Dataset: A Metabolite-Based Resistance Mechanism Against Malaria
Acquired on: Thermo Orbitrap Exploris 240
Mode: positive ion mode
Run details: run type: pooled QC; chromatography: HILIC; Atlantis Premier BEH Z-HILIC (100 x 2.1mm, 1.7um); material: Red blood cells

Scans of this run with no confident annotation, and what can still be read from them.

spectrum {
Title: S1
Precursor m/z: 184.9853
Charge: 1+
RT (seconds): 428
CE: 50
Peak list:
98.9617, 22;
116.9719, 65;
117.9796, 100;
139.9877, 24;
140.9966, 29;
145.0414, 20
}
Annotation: Reads as inorganic or metal-containing ion. (p = 0.80)

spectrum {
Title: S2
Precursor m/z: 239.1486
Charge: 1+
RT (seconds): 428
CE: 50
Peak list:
73.0584, 19;
89.0596, 100 "C4H9O2+";
117.9403, 23;
133.0860, 27 "C6H13O3+";
143.1439, 20 "C9H19O+ (loss of CH4O5)"
}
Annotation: [M+H]+ of C10H22O6; best candidate, uncertain: pentaethylene glycol, OCCOCCOCCOCCOCCO. (p = 0.59).
Candidates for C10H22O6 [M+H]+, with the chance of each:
- pentaethylene glycol, OCCOCCOCCOCCOCCO 59%
- not listed 41%

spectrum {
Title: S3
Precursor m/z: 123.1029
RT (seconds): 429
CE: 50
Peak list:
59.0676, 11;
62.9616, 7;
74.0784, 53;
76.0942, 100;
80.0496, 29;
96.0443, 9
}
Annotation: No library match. Formula: undetermined. By mass alone: 80.0496 C5H6N+. The spectrum may be mixed.
